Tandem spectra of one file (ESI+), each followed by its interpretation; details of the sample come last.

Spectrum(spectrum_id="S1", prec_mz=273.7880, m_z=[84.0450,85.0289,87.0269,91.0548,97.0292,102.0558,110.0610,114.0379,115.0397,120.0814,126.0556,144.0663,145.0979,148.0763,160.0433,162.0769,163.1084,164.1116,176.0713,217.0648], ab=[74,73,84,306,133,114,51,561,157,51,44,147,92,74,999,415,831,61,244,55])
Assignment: Unknown. Retention 1.0 min.

Spectrum(spectrum_id="S2", prec_mz=324.1784, m_z=[84.0448,91.0547,102.0557,110.0611,115.0397,120.0814,130.0509,144.0660,160.0438,162.0767,163.1084,176.0720,213.1257,324.1765], ab=[117,89,125,63,160,48,45,172,211,358,999,46,44,86], label=["C4H6NO+","C7H7+","C4H8NO2+","C6H8NO+","C5H7O3+","C8H10N+","C5H8NO3+","C6H10NO3+","","C6H12NO4+","C6H15N2O3+","C10H10NO2+","C10H17N2O3+","C12H26N3O7+ (precursor)"])
Assignment: Likely formula C12H25N3O7 ([M+H]+, ion C12H26N3O7+). Estimated probability 0.95. Retention 1.1 min.
Ranked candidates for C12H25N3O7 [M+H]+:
  4-O-(6-Amino-6-deoxy-glucopyranosyl)-2-deoxy-streptamine, NCC1OC(OC2C(N)CC(N)C(O)C2O)C(O)C(O)C1O, p=0.27
  Paromamine, NC1CC(N)C(OC2OC(CO)C(O)C(O)C2N)C(O)C1O, p=0.21
  Tobramycin, fragment AB or degraded, NC1CC(N)C(OC2OC(CO)C(O)C(N)C2O)C(O)C1O, p=0.10
  not listed, p=0.42

Spectrum(spectrum_id="S3", prec_mz=481.2143, m_z=[84.0812,91.0550,99.0444,114.0377,120.0820,130.0867,147.1133,160.0436,176.0716,217.0648,322.1764,481.2120], ab=[372,123,49,365,57,221,176,999,219,292,211,298], label=["C5H10N+","C7H7+","C5H7O2+","C5H8NS+","C8H10N+","C6H12NO2+","C6H15N2O2+","C6H10NO2S+","C10H10NO2+","","","C22H33N4O6S+ (precursor)"])
Assignment: [M+H]+ of C22H32N4O6S; best candidate, uncertain: penicilloyl polylysine, CC1(C)SC(C(NC(=O)Cc2ccccc2)C(=O)NCCCCC(N)C(=O)O)NC1C(=O)O. Estimated probability 0.61. Retention 3.7 min.
Ranked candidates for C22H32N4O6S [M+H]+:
  penicilloyl polylysine, CC1(C)SC(C(NC(=O)Cc2ccccc2)C(=O)NCCCCC(N)C(=O)O)NC1C(=O)O, p=0.61
  not listed, p=0.39

Spectrum(spectrum_id="S4", prec_mz=440.1490, m_z=[91.0546,106.0503,145.0612,160.0433,176.0715,217.0647,220.0436,263.1032,281.1136,335.1066,440.1499], ab=[93,235,70,999,196,174,119,277,174,117,52], label=["C7H7+","C3H8NO3+","C5H9N2O3+","C6H10NO2S+","C10H10NO2+","","C11H10NO2S+","C13H15N2O4+","","C16H19N2O4S+","C19H26N3O7S+ (precursor)"])
Assignment: Best ion formula, uncertain: C19H26N3O7S+. Estimated probability 0.62. Retention 5.0 min.
Ranked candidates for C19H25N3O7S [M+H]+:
  CC1(C)SC(C(NC(=O)Cc2ccccc2)C(=O)NC(CO)C(=O)O)NC1C(=O)O (in silico), p=0.11
  CC1(C)SC(C(N=C(O)Cc2ccccc2)C(=O)OCC(N)C(=O)O)NC1C(=O)O, p=0.05
  not listed, p=0.84

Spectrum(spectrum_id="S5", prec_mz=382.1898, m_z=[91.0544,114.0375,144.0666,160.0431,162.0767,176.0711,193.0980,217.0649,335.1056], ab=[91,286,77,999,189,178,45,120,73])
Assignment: By mass alone: 144.0666 C6H10NO3+, 91.0544 C7H7+. Candidate ion formulas, none certain: C16H32NO7S+, score 0.13. Retention 5.5 min.

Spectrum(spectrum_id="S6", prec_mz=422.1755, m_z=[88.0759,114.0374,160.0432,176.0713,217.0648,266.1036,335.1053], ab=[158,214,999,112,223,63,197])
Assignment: By mass alone: 88.0759 C4H10NO+. Candidate ion formulas, none certain: C20H28N3O5S+, score 0.42. Retention 5.7 min.

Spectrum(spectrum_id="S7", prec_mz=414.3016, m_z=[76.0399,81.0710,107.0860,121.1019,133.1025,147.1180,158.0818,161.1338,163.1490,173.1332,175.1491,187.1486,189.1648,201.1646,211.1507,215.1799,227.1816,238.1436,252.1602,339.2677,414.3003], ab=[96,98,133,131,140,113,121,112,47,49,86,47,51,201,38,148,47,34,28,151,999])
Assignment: By mass alone: 173.1332 C13H17+, 163.1490 C12H19+, 161.1338 C12H17+, 147.1180 C11H15+, 133.1025 C10H13+, 121.1019 C9H13+, 107.0860 C8H11+, 81.0710 C6H9+, 76.0399 C2H6NO2+. Retention 9.3 min.

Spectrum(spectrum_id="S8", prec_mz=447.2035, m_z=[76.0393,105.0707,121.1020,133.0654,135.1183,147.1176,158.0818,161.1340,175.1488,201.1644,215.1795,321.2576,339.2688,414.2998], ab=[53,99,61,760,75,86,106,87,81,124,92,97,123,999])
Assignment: Best ion formula, uncertain: C24H31O8+. Some main peaks are unassigned, so the spectrum may be mixed. Retention 9.4 min.

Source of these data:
Sample origin: Mus musculus
Instrument: impact II
Preparation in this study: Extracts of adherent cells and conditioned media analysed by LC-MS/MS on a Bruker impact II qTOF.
Sample metadata: time: 3 h post exposure; treatment: exposed to B. thailandensis; material: conditioned medium; strain: LA-4
Project: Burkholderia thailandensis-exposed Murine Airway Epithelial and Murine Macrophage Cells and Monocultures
